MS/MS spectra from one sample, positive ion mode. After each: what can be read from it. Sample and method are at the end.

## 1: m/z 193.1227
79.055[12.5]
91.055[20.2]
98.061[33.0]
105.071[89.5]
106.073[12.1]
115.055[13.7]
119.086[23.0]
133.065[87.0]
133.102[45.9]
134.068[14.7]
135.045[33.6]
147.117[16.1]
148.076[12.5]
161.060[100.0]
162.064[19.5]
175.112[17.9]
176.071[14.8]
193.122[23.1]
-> Composition C12H17O2+; not identified further. It comes off at 9.1 min.
Fragment ions: 79.055: C6H7+; 91.055: C7H7+; 105.071: C8H9+; 115.055: C9H7+; 119.086: C9H11+; 133.065: C9H9O+; 133.102: C10H13+; 135.045: C8H7O2+; 147.117: C11H15+; 175.112: C12H15O+; 193.122: precursor

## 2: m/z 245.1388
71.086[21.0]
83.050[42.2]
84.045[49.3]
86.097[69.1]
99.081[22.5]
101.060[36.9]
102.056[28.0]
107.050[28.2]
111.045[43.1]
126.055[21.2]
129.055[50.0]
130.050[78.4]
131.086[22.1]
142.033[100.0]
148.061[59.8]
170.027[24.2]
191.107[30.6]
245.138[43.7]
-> Precursor loses 3 H2O to 191.107, C6H10O4 to 99.081. Small ions: 129.055 C6H9O3+, 111.045 C6H7O2+, 101.060 C5H9O2+, 99.081 C6H11O+, 86.097 C5H12N+, 84.045 C4H6NO+, 83.050 C5H7O+, 71.086 C5H11+. It comes off at 9.2 min.

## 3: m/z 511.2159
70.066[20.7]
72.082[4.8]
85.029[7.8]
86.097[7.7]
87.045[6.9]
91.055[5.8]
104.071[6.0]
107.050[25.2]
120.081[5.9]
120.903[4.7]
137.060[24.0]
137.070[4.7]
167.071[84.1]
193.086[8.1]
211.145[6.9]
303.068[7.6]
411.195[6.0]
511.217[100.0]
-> Small ions: 107.050 C7H7O+, 104.071 C4H10NO2+, 91.055 C7H7+, 87.045 C4H7O2+, 86.097 C5H12N+, 85.029 C4H5O2+, 72.082 C4H10N+. It comes off at 10.2 min.

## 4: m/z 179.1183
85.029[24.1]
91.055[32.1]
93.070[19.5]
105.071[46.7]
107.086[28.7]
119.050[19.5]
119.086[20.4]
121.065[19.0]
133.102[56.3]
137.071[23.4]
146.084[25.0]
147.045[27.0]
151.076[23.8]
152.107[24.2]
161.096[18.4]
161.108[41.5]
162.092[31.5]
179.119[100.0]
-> Ranked ion formulas (unconfirmed): C10H15N2O+ 0.95. The first would be C10H14N2O as [M+H]+. Under C10H15N2O+: fragment formulas: 162.092 C10H12NO+, 161.108 C10H13N2+, 152.107 C9H14NO+, 137.071 C7H9N2O+, 121.065 C8H9O+, 119.086 C9H11+, 119.050 C8H7O+, 107.086 C8H11+, 105.071 C8H9+, 93.070 C7H9+, 91.055 C7H7+. Precursor loses NH3 to 162.092, H2O to 161.108, HCN to 152.107, C3H6 to 137.071. It comes off at 9.1 min.

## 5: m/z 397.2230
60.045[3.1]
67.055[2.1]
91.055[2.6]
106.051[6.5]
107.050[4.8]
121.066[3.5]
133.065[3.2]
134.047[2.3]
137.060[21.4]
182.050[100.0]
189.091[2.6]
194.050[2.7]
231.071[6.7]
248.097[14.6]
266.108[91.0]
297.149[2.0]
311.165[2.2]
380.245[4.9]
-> Ion formula probably C21H33O7+. This ion alone may not settle the call. Much of the strong signal is not assigned to this ion. It comes off at 10.5 min.

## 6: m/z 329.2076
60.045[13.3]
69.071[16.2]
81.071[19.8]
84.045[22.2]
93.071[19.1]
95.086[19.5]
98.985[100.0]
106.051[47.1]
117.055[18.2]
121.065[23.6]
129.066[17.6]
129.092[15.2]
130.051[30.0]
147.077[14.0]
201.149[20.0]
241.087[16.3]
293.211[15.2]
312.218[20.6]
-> Ion C16H29N2O5+, likely [M+H]+ of C16H28N2O5; structure open. Class: Carboxylic acids and derivatives. This ion alone may not settle the call. It comes off at 11.1 min.
Fragment ions: 60.045: C2H6NO+; 69.071: C5H9+; 81.071: C6H9+; 84.045: C4H6NO+; 93.071: C7H9+; 95.086: C7H11+; 106.051: C3H8NO3+; 117.055: C5H9O3+; 121.065: C8H9O+; 129.066: C5H9N2O2+; 129.092: C7H13O2+; 130.051: C5H8NO3+; 147.077: C5H11N2O3+; 201.149: C11H21O3+

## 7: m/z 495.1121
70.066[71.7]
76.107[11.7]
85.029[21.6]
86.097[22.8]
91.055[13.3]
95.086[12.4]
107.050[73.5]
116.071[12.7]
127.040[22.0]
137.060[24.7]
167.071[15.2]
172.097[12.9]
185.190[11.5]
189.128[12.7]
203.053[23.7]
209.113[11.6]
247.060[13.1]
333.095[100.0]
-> Small ions: 127.040 C6H7O3+, 116.071 C5H10NO2+, 107.050 C7H7O+, 95.086 C7H11+, 91.055 C7H7+, 86.097 C5H12N+, 85.029 C4H5O2+, 70.066 C4H8N+. It comes off at 9.6 min.

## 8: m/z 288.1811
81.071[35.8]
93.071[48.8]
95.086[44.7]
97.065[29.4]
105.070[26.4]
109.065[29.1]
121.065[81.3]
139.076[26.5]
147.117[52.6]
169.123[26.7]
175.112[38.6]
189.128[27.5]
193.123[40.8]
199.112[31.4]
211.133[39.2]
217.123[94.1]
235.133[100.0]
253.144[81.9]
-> Ion C14H26NO5+, likely [M+NH4]+ of C14H22O5; structure open. It comes off at 9.5 min.
Fragment ions: 81.071: C6H9+; 93.071: C7H9+; 95.086: C7H11+; 97.065: C6H9O+; 105.070: C8H9+; 109.065: C7H9O+; 121.065: C8H9O+; 139.076: C8H11O2+; 147.117: C11H15+; 169.123: C10H17O2+; 175.112: C12H15O+; 189.128: C13H17O+; 193.123: C12H17O2+; 199.112: C14H15O+; 211.133: C12H19O3+; 217.123: C14H17O2+

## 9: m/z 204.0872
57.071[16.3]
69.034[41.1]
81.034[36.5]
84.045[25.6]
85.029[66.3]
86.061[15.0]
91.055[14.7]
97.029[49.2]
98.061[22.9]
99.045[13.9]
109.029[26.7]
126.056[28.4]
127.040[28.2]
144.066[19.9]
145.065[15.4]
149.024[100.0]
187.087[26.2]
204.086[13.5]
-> Composition C8H14NO5+; not identified further. It comes off at 10.9 min.
Fragment ions: 57.071: C4H9+; 69.034: C4H5O+; 81.034: C5H5O+; 84.045: C4H6NO+; 85.029: C4H5O2+; 86.061: C4H8NO+; 91.055: C7H7+; 97.029: C5H5O2+; 98.061: C5H8NO+; 99.045: C5H7O2+; 109.029: C6H5O2+; 126.056: C6H8NO2+; 127.040: C6H7O3+; 144.066: C6H10NO3+; 204.086: precursor

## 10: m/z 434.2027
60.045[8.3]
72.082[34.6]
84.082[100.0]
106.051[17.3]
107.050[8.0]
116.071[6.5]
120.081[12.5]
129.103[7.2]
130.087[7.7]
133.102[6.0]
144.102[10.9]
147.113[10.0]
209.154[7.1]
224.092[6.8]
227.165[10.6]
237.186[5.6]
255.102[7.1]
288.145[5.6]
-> Ion formula probably C19H32NO10+. It comes off at 9.8 min.
Fragment ions: 60.045: C2H6NO+; 72.082: C4H10N+; 84.082: C5H10N+; 106.051: C3H8NO3+; 107.050: C7H7O+; 116.071: C5H10NO2+; 120.081: C8H10N+; 130.087: C6H12NO2+; 133.102: C10H13+; 144.102: C7H14NO2+; 209.154: C13H21O2+; 227.165: C13H23O3+; 237.186: C15H25O2+; 255.102: C16H15O3+; 288.145: C13H22NO6+

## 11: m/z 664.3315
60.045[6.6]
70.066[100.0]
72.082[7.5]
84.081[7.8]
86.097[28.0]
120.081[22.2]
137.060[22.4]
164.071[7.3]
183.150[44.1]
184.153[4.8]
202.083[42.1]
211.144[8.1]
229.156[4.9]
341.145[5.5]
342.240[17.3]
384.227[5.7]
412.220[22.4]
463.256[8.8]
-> Small ions: 120.081 C8H10N+, 86.097 C5H12N+, 84.081 C5H10N+, 72.082 C4H10N+, 70.066 C4H8N+, 60.045 C2H6NO+. It comes off at 9.1 min.

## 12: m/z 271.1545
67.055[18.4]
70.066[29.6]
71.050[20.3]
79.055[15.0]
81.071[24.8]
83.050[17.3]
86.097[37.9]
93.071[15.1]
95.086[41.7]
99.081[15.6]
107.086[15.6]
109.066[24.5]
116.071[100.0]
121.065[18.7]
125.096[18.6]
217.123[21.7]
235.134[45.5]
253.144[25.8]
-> Precursor loses H2O to 253.144, 2 H2O to 235.134, 3 H2O to 217.123, C6H10O4 to 125.096. Small ions: 125.096 C8H13O+, 121.065 C8H9O+, 109.066 C7H9O+, 107.086 C8H11+, 99.081 C6H11O+, 95.086 C7H11+, 93.071 C7H9+, 86.097 C5H12N+, 83.050 C5H7O+, 81.071 C6H9+, 79.055 C6H7+, 71.050 C4H7O+, 70.066 C4H8N+, 67.055 C5H7+. It comes off at 9.4 min.

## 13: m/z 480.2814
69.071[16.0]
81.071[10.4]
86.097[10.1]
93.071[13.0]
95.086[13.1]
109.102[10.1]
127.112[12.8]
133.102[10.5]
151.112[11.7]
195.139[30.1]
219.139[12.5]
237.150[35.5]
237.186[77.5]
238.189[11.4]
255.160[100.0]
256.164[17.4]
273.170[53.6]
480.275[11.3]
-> Small ions: 133.102 C10H13+, 127.112 C8H15O+, 109.102 C8H13+, 95.086 C7H11+, 93.071 C7H9+, 86.097 C5H12N+, 81.071 C6H9+. It comes off at 9.8 min.

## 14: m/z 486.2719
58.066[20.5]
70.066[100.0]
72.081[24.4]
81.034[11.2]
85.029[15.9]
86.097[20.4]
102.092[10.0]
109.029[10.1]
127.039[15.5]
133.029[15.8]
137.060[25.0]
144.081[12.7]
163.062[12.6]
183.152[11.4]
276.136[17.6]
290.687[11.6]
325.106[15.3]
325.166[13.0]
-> Small ions: 163.062 C7H7N4O+, 127.039 C6H7O3+, 109.029 C6H5O2+, 102.092 C5H12NO+, 86.097 C5H12N+, 85.029 C4H5O2+, 81.034 C5H5O+, 72.081 C4H10N+. It comes off at 10.2 min.

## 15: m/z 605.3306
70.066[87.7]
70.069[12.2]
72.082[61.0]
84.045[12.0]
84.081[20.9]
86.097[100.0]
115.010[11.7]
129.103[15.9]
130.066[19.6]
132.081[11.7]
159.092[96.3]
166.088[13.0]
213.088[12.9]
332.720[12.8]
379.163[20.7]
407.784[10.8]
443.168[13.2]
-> Ion C29H45N6O8+, likely [M+H]+ of C29H44N6O8; structure open. Class: Polypeptides. A better scan would help confirm this. It comes off at 9.5 min.
Fragment ions: 70.066: C4H8N+; 72.082: C4H10N+; 84.045: C4H6NO+; 84.081: C5H10N+; 86.097: C5H12N+; 129.103: C6H13N2O+; 130.066: C9H8N+; 132.081: C9H10N+; 159.092: C10H11N2+; 166.088: C9H12NO2+; 213.088: C9H13N2O4+; 379.163: C17H23N4O6+

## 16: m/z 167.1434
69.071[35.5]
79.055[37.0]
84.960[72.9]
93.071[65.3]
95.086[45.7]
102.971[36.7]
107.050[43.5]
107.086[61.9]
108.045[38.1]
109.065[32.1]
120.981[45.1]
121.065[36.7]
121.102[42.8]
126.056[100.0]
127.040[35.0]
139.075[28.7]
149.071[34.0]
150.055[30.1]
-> Ion C11H19O+, likely [M+H]+ of C11H18O; structure open. It comes off at 9.4 min.

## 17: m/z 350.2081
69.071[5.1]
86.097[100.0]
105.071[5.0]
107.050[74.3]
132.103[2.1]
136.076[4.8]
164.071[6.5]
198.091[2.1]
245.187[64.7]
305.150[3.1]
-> Ion formula probably C18H28N3O4+. It comes off at 10.0 min.
Fragment ions: 69.071: C5H9+; 86.097: C5H12N+; 105.071: C8H9+; 107.050: C7H7O+; 136.076: C8H10NO+; 164.071: C9H10NO2+; 245.187: C12H25N2O3+

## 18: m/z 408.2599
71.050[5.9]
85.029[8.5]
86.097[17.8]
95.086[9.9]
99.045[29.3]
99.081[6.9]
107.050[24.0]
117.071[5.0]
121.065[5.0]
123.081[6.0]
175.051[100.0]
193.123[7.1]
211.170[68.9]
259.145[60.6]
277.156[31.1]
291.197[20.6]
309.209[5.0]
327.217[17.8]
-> Small ions: 123.081 C8H11O+, 121.065 C8H9O+, 107.050 C7H7O+, 99.081 C6H11O+, 99.045 C5H7O2+, 95.086 C7H11+, 86.097 C5H12N+, 85.029 C4H5O2+, 71.050 C4H7O+. It comes off at 10.9 min.

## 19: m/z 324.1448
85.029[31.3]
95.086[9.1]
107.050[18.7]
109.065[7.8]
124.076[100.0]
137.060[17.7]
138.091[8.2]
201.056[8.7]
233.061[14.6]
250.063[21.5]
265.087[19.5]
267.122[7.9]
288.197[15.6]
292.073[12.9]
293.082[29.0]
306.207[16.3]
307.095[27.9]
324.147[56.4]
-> Ion C16H22NO6+, likely [M+H]+ of C16H21NO6; structure open. It comes off at 10.1 min.
Fragment ions: 85.029: C4H5O2+; 95.086: C7H11+; 107.050: C7H7O+; 109.065: C7H9O+; 124.076: C7H10NO+; 137.060: C8H9O2+; 138.091: C8H12NO+; 324.147: precursor

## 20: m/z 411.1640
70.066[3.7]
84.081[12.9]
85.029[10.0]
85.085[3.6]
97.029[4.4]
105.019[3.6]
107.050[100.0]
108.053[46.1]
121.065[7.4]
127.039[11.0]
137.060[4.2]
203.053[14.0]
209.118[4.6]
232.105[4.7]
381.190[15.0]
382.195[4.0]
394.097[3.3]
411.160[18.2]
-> Small ions: 127.039 C6H7O3+, 121.065 C8H9O+, 107.050 C7H7O+, 85.029 C4H5O2+, 84.081 C5H10N+. It comes off at 10.1 min.

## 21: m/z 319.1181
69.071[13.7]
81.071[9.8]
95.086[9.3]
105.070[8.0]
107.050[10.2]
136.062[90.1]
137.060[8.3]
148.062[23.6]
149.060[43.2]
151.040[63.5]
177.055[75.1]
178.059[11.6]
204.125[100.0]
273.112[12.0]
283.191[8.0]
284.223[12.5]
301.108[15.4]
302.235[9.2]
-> Ion C17H19O6+, likely [M+H]+ of C17H18O6; structure open. It comes off at 9.5 min.

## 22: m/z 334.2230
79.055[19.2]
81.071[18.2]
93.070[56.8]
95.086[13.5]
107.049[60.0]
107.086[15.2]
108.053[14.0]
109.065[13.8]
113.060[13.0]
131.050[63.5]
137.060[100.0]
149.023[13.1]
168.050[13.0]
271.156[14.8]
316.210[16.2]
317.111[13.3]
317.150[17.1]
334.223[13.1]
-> Ion formula probably C16H32NO6+. It comes off at 9.8 min.
Fragment ions: 79.055: C6H7+; 81.071: C6H9+; 93.070: C7H9+; 95.086: C7H11+; 107.049: C7H7O+; 107.086: C8H11+; 109.065: C7H9O+; 113.060: C6H9O2+; 131.050: C9H7O+; 137.060: C8H9O2+; 149.023: C8H5O3+; 271.156: C14H23O5+; 334.223: precursor

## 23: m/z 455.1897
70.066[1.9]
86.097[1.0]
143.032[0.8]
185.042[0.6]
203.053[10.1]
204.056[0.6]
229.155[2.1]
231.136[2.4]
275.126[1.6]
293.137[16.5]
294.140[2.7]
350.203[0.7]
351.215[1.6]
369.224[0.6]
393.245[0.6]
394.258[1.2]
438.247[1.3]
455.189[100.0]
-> Precursor loses C6H10O5 to 293.137. Small ions: 86.097 C5H12N+, 70.066 C4H8N+. It comes off at 11.2 min.

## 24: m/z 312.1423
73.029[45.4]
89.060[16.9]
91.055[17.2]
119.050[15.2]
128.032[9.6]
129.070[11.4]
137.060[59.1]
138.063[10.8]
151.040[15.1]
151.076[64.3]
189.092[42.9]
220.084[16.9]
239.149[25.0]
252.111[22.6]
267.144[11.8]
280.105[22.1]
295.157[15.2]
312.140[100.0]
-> Ranked ion formulas (unconfirmed): C13H23NNaO6+ 0.33. Small ions: 91.055 C7H7+, 89.060 C4H9O2+, 73.029 C3H5O2+. It comes off at 9.7 min.

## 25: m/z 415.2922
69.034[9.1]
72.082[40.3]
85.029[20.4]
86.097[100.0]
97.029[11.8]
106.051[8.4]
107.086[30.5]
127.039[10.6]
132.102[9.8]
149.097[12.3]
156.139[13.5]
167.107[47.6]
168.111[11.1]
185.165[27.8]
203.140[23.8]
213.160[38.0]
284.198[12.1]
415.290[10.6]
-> Ion formula probably C20H39N4O5+. The call may need more than this one scan. It comes off at 10.0 min.
Fragment ions: 69.034: C4H5O+; 72.082: C4H10N+; 85.029: C4H5O2+; 86.097: C5H12N+; 97.029: C5H5O2+; 106.051: C3H8NO3+; 107.086: C8H11+; 127.039: C6H7O3+; 132.102: C6H14NO2+; 149.097: C10H13O+; 156.139: C9H18NO+; 167.107: C10H15O2+; 185.165: C10H21N2O+; 203.140: C9H19N2O3+; 213.160: C11H21N2O2+; 284.198: C14H26N3O3+; 415.290: precursor

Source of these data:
Source: Cyrtopodium glutiniferum
Acquired on: Q Exactive Plus
Preparation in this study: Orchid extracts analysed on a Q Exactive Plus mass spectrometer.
Project: Cyrtopodium glutiniferum Atlantic Forest
MassIVE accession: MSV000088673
